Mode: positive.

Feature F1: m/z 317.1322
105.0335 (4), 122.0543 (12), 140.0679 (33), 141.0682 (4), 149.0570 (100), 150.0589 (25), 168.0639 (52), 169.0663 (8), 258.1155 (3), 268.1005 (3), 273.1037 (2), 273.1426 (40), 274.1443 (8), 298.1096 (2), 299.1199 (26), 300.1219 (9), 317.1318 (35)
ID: Losses from the precursor: H2O to 299.1199, CO2 to 273.1426. Elutes at 2.4 min.

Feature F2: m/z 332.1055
97.0975 (5), 140.0703 (5, C7H10NO2+), 148.0429 (6, C5H10NO2S+), 149.0577 (100), 150.0584 (12), 166.0297 (6), 179.0038 (4), 215.0155 (4), 216.9546 (5), 231.9731 (6), 263.0539 (5), 269.9942 (8), 271.0290 (5), 281.0872 (5), 290.9628 (4), 291.0138 (4), 314.0956 (7, C16H16N3O2S+), 315.0911 (6), 316.1287 (5), 320.8813 (6), 328.9309 (4), 332.1021 (4, C16H18N3O3S+ precursor)
ID: C16H18N3O3S+; most likely C16H17N3O3S as [M+H]+. No structure assigned. A better scan would help confirm this. Elutes at 2.4 min.

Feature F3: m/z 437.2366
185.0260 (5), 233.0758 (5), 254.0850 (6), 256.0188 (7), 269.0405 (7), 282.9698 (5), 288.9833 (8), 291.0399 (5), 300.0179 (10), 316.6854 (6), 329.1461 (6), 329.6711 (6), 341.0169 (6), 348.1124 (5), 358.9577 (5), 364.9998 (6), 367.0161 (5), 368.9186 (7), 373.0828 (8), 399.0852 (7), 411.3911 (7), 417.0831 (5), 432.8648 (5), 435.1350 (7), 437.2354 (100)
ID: Composition C18H38NaO10+; not identified further. Another ion of the same compound would help confirm this. Elutes at 2.5 min.

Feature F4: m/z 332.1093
148.9450 (5), 149.0565 (100), 150.0552 (5, C8H8NO2+), 150.0727 (12), 151.0660 (7), 153.9970 (5), 154.0895 (8), 166.0303 (6, C8H8NOS+), 180.0296 (7), 181.0536 (5), 193.0039 (8, C8H5N2O2S+), 224.9471 (4), 228.0441 (4, C8H10N3O3S+), 238.9600 (5), 239.0254 (6, C13H7N2OS+), 240.8785 (5), 261.0098 (5), 265.0225 (6), 265.0771 (5), 276.8650 (4), 277.8672 (5), 281.1171 (5), 285.0637 (5), 287.1508 (8), 307.1921 (4), 308.9901 (6), 312.1324 (5), 314.0957 (26, C16H16N3O2S+), 315.0980 (14), 316.0996 (9)
ID: Tentatively COc1c(C)cnc(CS(=O)c2nc3ccc(O)cc3[nH]2)c1C (C16H17N3O3S, [M+H]+). A better scan would help confirm this. Elutes at 2.5 min.
Chance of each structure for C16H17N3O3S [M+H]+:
COc1c(C)cnc(CS(=O)c2nc3ccc(O)cc3[nH]2)c1C, p=54%
none of these, p=46%

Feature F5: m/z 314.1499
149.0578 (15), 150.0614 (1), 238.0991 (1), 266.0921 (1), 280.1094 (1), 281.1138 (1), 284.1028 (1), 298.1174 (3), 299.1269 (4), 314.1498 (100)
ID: Candidate ion formulas, none certain: C17H20N3O3+ (92% of fragment height). Top candidate: [M+H]+ of C17H19N3O3. Assuming C17H20N3O3+: peaks explained: 298.1174 C16H16N3O3+, 280.1094 C16H14N3O2+, 266.0921 C15H12N3O2+. Elutes at 2.5 min.

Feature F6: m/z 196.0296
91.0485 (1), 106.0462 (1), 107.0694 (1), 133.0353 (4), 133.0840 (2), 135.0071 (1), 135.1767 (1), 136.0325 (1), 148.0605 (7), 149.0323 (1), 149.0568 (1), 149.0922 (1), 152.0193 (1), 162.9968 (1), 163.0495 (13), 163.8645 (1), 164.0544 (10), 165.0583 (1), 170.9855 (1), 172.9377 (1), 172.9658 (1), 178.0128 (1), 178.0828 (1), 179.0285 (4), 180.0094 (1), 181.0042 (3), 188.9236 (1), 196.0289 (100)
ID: Likely calcium adduct ion: CaC2H12N4O2S+. Elutes at 2.6 min.

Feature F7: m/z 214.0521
105.0277 (2), 109.9979 (3), 153.0893 (3), 161.1366 (2), 162.0046 (3), 164.0531 (3), 166.0292 (2), 166.0866 (10, C9H12NO2+), 171.0999 (4), 174.9742 (4), 178.0264 (2), 181.0190 (3), 195.1143 (3), 196.0167 (7), 196.0408 (65, C9H10NO2S+), 197.0495 (11), 205.1186 (3), 209.9494 (3), 211.0099 (2), 214.0525 (100, C9H12NO3S+ precursor)
ID: C9H12NO3S+; most likely C9H11NO3S as [M+H]+. No structure assigned. Elutes at 2.6 min.
Chance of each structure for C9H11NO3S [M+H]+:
COc1cc2c(cc1OC)S(=O)CN2 (in silico), p=19%
none of these, p=81%

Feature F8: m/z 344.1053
105.0302 (3, C2H5N2O3+), 106.0269 (1, C6H4NO+), 136.0708 (2, C3H10N3O3+), 138.0854 (1), 149.0694 (4, C8H9N2O+), 163.0416 (1, C6H11O3S+), 163.0738 (25, C10H11O2+), 164.0743 (2), 180.0350 (1), 181.0465 (1), 189.9755 (2), 196.0419 (1, C9H10NO2S+), 198.0589 (11, C9H12NO2S+), 199.0568 (1, C13H11S+), 208.0740 (1), 237.0809 (2), 239.1070 (1, C16H15O2+), 245.0139 (1), 253.0974 (2), 255.0914 (1), 265.8928 (1), 268.1057 (1, C15H14N3O2+), 269.0992 (1), 272.1188 (1, C15H18N3S+), 296.1022 (3, C16H14N3O3+), 297.1024 (2), 311.0772 (1), 311.1286 (3), 312.1123 (1), 313.0708 (1), 313.1422 (6), 314.0726 (1), 318.9111 (1), 328.0705 (2, C16H14N3O3S+), 329.0778 (1), 344.1073 (100, C17H18N3O3S+ precursor)
ID: Tentatively 5-hydroxyomeprazole, COc1ccc2nc([S+]([O-])Cc3ncc(CO)c(OC)c3C)[nH]c2c1 (C17H19N3O4S, [M+H-H2O]+). A better scan would help confirm this. Elutes at 2.6 min.
Chance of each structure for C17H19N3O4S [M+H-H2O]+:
5-hydroxyomeprazole, COc1ccc2nc([S+]([O-])Cc3ncc(CO)c(OC)c3C)[nH]c2c1, p=53%
COc1ccc2nc([S+]([O-])Cc3c(C)c(OC)c(C)c[n+]3[O-])[nH]c2c1, p=3%
none of these, p=44%

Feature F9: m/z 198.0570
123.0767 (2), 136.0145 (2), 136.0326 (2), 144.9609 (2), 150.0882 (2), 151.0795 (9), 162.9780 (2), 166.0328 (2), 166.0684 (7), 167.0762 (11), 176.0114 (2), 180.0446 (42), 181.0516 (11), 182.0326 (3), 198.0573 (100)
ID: Composition C9H12NO2S+; not identified further. A better scan would help confirm this. Elutes at 2.7 min.

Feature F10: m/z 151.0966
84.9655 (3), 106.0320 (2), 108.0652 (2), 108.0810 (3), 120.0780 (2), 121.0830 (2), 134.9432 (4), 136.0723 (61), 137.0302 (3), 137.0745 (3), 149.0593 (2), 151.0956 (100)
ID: Tentative composition C7H11N4+. Elutes at 2.7 min.

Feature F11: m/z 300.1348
151.0943 (8), 161.0976 (9), 163.1043 (5), 165.0028 (11), 177.0142 (7), 187.1494 (7), 213.0735 (8), 214.0329 (8), 226.0653 (5), 228.1125 (6, C13H14N3O+), 241.0764 (5), 241.1061 (6), 249.0583 (8), 254.1335 (7), 256.0028 (9), 256.0981 (8, C15H14NO3+), 257.2461 (7), 267.1027 (6), 268.1446 (8), 269.1338 (7), 271.1299 (48), 272.1454 (9), 275.2547 (5), 276.9062 (6), 280.1134 (8), 282.1224 (100, C16H16N3O2+), 283.1330 (11), 283.1857 (5), 286.1494 (24), 298.1183 (15), 300.1349 (23, C16H18N3O3+ precursor)
ID: C16H18N3O3+; most likely C16H17N3O3 as [M+H]+. No structure assigned. A better scan would help confirm this. Elutes at 2.7 min.

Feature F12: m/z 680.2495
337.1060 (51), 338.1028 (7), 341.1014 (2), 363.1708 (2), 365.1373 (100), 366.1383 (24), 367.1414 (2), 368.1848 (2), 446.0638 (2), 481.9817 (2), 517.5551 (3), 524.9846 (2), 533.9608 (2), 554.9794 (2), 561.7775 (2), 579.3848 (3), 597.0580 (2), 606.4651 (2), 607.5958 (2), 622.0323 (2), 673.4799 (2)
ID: Candidate ion formulas, none certain: C39H38NO10+ (65% of fragment height). Elutes at 2.8 min.

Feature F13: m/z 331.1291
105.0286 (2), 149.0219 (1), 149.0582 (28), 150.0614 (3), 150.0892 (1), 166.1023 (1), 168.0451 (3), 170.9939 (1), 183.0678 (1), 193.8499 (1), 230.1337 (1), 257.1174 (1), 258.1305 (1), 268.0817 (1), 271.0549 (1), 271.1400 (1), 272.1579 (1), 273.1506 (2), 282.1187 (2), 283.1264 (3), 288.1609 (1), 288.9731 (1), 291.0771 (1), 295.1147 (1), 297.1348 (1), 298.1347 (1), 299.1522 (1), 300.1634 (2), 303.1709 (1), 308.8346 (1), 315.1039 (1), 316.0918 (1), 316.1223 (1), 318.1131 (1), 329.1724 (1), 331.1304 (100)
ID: Losses from the precursor: CH4S to 283.1264. Candidate ion formulas, none certain: C17H19N2O5+ (54% of fragment height). Elutes at 2.8 min.

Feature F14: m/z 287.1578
130.9962 (1), 136.0652 (1), 149.0642 (1), 150.0723 (1), 163.0759 (1), 166.1054 (1), 167.0882 (1, C10H15S+), 172.0973 (1), 174.9960 (1), 200.9700 (1), 204.1252 (1), 219.0533 (1), 227.1114 (1), 231.0996 (1), 239.9030 (1), 241.9827 (1), 250.0063 (1), 253.2345 (1), 254.1171 (1), 255.1235 (1), 257.1118 (1, C15H17N2S+), 258.1098 (1), 258.9196 (1), 265.9886 (1), 271.1247 (1, C16H19N2S+), 272.1334 (10), 273.1403 (2, C16H21N2S+), 285.0669 (1), 287.1575 (100, C17H23N2S+ precursor)
ID: Tentative composition C17H23N2S+. Elutes at 2.9 min.

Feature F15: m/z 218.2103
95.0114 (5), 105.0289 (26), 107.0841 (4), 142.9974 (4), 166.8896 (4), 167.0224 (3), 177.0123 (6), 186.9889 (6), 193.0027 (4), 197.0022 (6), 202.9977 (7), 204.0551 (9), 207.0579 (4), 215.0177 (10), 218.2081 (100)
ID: Tentative composition C12H28NO2+. A better scan would help confirm this. Elutes at 2.9 min.

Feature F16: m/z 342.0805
105.0319 (2), 163.0746 (26), 164.0478 (1), 164.0741 (1), 165.0789 (1), 168.0427 (1), 168.0748 (1), 176.0233 (3), 201.1774 (1), 202.0209 (1), 202.1088 (1), 203.0368 (8), 204.0378 (1), 205.0370 (3), 215.0767 (1), 230.0169 (1), 232.0262 (1), 235.0786 (2), 249.0340 (1), 262.0807 (2), 272.0385 (1), 272.2121 (1), 283.0396 (2, C16H9ClFN2+), 283.1003 (1), 285.0472 (1), 296.0623 (3), 296.9500 (1), 297.0562 (6, C17H11ClFN2+), 304.0652 (2), 320.0817 (1), 324.0693 (37, C18H12ClFN3+), 325.0730 (7), 326.0214 (1), 326.0673 (9), 328.0712 (1), 342.0814 (100, C18H14ClFN3O+ precursor)
ID: Likely alpha-Hydroxymidazolam, OCc1ncc2n1-c1ccc(Cl)cc1C(c1ccccc1F)=NC2 (C18H13ClFN3O, [M+H]+). Class: Benzodiazepines. Elutes at 3.0 min.
Chance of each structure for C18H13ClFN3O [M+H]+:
alpha-Hydroxymidazolam, OCc1ncc2n1-c1ccc(Cl)cc1C(c1ccccc1F)=NC2, p=77%
4-hydroxymidazolam, Cc1ncc2n1-c1ccc(Cl)cc1C(c1ccccc1F)=NC2O, p=9%
OCc1cn2c(n1)CN=C(c1ccccc1F)c1cc(Cl)ccc1-2, p=5%
none of these, p=9%

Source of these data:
Species: Homo sapiens
MS platform: maXis
Run details: run type: standard
Project: DrugMetabolism
